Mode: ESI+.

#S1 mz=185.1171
s, 25-100%: 81.070 [C6H9+], 85.065 [C5H9O+], 93.070 [C7H9+ (loss of C3H8O3)], 95.086 [C7H11+ (loss of C3H6O3)], 97.065 [C6H9O+ (loss of C4H8O2)], 101.060 [C5H9O2+ (loss of C5H8O)], 107.085 [C8H11+ (loss of C2H6O3)], 109.065 [C7H9O+ (loss of C3H8O2)], 111.080 [C7H11O+ (loss of C3H6O2)], 121.101 [C9H13+ (loss of CH2O2 + H2O)], 125.060 [C7H9O2+ (loss of C3H8O)], 125.096, 139.112 [C9H15O+ (loss of CH2O2)], 149.096 [C10H13O+ (loss of 2 H2O)], 153.054, 159.033, 167.107 [C10H15O2+ (loss of H2O)], 185.116 [C10H17O3+ precursor].
Identity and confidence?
Likely formula C10H16O3 ([M+H]+, ion C10H17O3+). Estimated probability 0.80. tR 2.9 min.

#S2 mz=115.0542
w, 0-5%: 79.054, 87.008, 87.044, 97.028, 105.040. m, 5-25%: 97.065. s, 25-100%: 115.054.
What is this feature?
Tentative composition C9H7+. Possibly formed in the source. tR 3.0 min.

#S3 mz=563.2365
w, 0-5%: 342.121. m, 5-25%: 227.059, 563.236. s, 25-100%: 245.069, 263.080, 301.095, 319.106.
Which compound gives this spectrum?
Ranked ion formulas (unconfirmed): C27H41NaO9P+ (100% of fragment height). tR 3.0 min.

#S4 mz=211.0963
w, 0-5%: 91.054 [C7H7+], 95.049, 95.085, 103.054, 105.070, 123.044, 125.060 [C7H9O2+ (loss of C4H6O2)], 125.096, 133.065, 161.059 [C10H9O2+ (loss of CH6O2)], 193.122. m, 5-25%: 93.070 [C7H9+], 121.065 [C8H9O+ (loss of C3H6O3)], 166.062, 211.096 [C11H15O4+ precursor]. s, 25-100%: 149.060 [C9H9O2+ (loss of C2H6O2)], 167.070 [C9H11O3+ (loss of C2H4O)], 181.086 [C10H13O3+ (loss of CH2O)].
Identity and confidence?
Composition C11H15O4+; not identified further. This scan alone may not settle the call. Estimated probability 0.98. tR 2.9 min.

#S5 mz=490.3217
w, 0-5%: 109.028, 117.091, 163.059, 191.127, 221.138, 283.177. m, 5-25%: 85.028 [C4H5O2+], 87.044 [C4H7O2+], 103.039 [C4H7O3+], 127.039 [C6H7O3+], 145.050 [C6H9O4+], 177.112 [C8H17O4+], 473.295 [C21H45O11+ (loss of NH3)], 490.321 [C21H48NO11+ precursor]. s, 25-100%: 89.060 [C4H9O2+], 103.075 [C5H11O2+ from *CCOCCOC], 133.086 [C6H13O3+], 147.101 [C7H15O3+ from *CCOCCOCCOC].
Which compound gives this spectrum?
[M+NH4]+ of C21H44O11, probably COCCOCCOCCOCCOCCOCCOCCOCCOCCOCCO. Estimated probability 0.75. tR 3.0 min.
Structure candidates for C21H44O11 [M+NH4]+, most likely first: COCCOCCOCCOCCOCCOCCOCCOCCOCCOCCO (0.75); something else (0.25)

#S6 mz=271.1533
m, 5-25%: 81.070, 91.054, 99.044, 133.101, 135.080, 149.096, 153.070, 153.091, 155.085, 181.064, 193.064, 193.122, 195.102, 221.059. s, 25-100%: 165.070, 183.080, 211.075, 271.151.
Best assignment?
Fragments with one fitting formula: 155.085 C12H11+, 149.096 C10H13O+, 133.101 C10H13+, 99.044 C5H7O2+, 91.054 C7H7+, 81.070 C6H9+. tR 2.8 min.

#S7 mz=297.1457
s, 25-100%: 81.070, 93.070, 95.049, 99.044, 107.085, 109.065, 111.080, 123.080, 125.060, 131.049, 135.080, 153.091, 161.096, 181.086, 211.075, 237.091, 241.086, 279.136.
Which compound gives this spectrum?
Losses from the precursor: H2O to 279.136. Fragments with one fitting formula: 125.060 C7H9O2+, 123.080 C8H11O+, 111.080 C7H11O+, 109.065 C7H9O+, 107.085 C8H11+, 99.044 C5H7O2+, 95.049 C6H7O+, 93.070 C7H9+, 81.070 C6H9+. tR 2.8 min.

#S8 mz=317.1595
m, 5-25%: 93.070 [C7H9+], 107.085 [C8H11+]. s, 25-100%: 81.070 [C6H9+], 91.054 [C7H7+], 95.049 [C6H7O+], 105.070 [C8H9+], 107.049 [C7H7O+], 109.101 [C8H13+], 119.085 [C9H11+], 133.101 [C10H13+], 143.085 [C11H11+], 151.112 [C10H15O+], 161.096 [C11H13O+], 179.106 [C11H15O2+], 189.090 [C12H13O2+], 197.117 [C11H17O3+], 243.122 [C12H19O5+ (loss of C3H6O2)], 317.159 [C15H25O7+ precursor].
Annotation?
Tentative composition C15H25O7+. Estimated probability 0.63. tR 2.9 min.

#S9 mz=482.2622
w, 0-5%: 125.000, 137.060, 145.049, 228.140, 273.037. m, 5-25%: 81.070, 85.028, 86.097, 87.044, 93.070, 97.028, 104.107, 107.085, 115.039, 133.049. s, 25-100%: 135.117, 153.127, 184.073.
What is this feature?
Fragments with one fitting formula: 153.127 C10H17O+, 135.117 C10H15+, 133.049 C5H9O4+, 115.039 C5H7O3+, 107.085 C8H11+, 104.107 C5H14NO+, 97.028 C5H5O2+, 93.070 C7H9+, 87.044 C4H7O2+, 86.097 C5H12N+, 85.028 C4H5O2+, 81.070 C6H9+. tR 3.0 min.

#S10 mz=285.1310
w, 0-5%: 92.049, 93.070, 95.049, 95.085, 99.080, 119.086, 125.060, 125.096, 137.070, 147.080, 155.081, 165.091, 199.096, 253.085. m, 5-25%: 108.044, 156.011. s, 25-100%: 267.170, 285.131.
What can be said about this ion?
Fragments with one fitting formula: 108.044 C6H6NO+, 95.085 C7H11+, 95.049 C6H7O+, 92.049 C6H6N+. tR 2.9 min.

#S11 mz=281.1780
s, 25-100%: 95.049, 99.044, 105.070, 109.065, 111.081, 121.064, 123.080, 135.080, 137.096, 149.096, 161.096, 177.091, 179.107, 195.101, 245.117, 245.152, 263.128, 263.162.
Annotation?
Fragments with one fitting formula: 105.070 C8H9+. tR 3.0 min.

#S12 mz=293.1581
s, 25-100%: 93.070 [C7H9+], 95.085 [C7H11+], 99.044 [C5H7O2+], 107.085 [C8H11+], 109.065 [C7H9O+], 109.101 [C8H13+], 119.085 [C9H11+], 123.080 [C8H11O+], 125.096, 127.112 [C8H15O+], 135.080, 149.096 [C10H13O+], 151.075 [C9H11O2+], 155.106 [C9H15O2+], 165.091 [C10H13O2+], 173.117 [C9H17O3+], 189.127, 275.164.
Best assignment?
A weak lead: MG 10:1;O3, C13H24O7, [M+H]+. This scan alone may not settle the call. Estimated probability 0.56. tR 2.8 min.

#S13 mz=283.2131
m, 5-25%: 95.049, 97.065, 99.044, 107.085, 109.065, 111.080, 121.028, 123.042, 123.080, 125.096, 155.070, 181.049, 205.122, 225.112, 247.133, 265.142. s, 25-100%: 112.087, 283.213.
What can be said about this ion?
Fragments with one fitting formula: 112.087 C5H10N3+, 107.085 C8H11+. tR 2.9 min.

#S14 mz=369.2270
w, 0-5%: 95.049 [C6H7O+], 97.065 [C6H9O+], 98.975, 107.085 [C8H11+], 109.065 [C7H9O+], 111.080 [C7H11O+], 123.080 [C8H11O+], 135.080, 137.060 [C8H9O2+], 151.075 [C9H11O2+], 163.112 [C11H15O+], 189.090 [C12H13O2+], 219.132, 237.028, 351.177. m, 5-25%: 219.018, 351.214. s, 25-100%: 369.225 [C20H33O6+ precursor].
What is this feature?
Tentative composition C20H33O6+. Another ion of the same compound would help confirm this. Estimated probability 0.82. tR 3.0 min.

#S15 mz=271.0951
m, 5-25%: 91.054 [C7H7+], 99.044 [C5H7O2+], 119.049 [C8H7O+], 137.060 [C8H9O2+], 153.070 [C12H9+], 155.085 [C12H11+], 169.086, 181.064 [C13H9O+ (loss of C3H6O3)], 193.064 [C14H9O+ (loss of C2H6O3)], 212.083, 221.059 [C15H9O2+ (loss of CH6O2)], 225.091 [C15H13O2+ (loss of CH2O2)], 228.078 [C14H12O3+•], 239.070 [C15H11O3+ (loss of CH4O)]. s, 25-100%: 165.070 [C13H9+], 183.080 [C13H11O+ (loss of C3H4O3)], 211.075 [C14H11O2+ (loss of C2H4O2)], 271.096 [C16H15O4+ precursor].
Which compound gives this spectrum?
[M+H]+ of C16H14O4; a weak lead is COc1cc(C=Cc2ccc(O)c(C=O)c2)ccc1O or something close to it. Class: Stilbenes. Estimated probability 0.50. tR 2.8 min.
Structure candidates for C16H14O4 [M+H]+, most likely first: COc1cc(C=Cc2ccc(O)c(C=O)c2)ccc1O (0.12); COc1cc(C=Cc2ccc(O)cc2)cc(C=O)c1O (in silico) (0.05); something else (0.83)

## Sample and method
Species named by the depositors: Homo sapiens
Acquired on: Q Exactive
Material: surface swab
Extract: ethanol
Setting: house
Title: Homechem LCMS data
Tags: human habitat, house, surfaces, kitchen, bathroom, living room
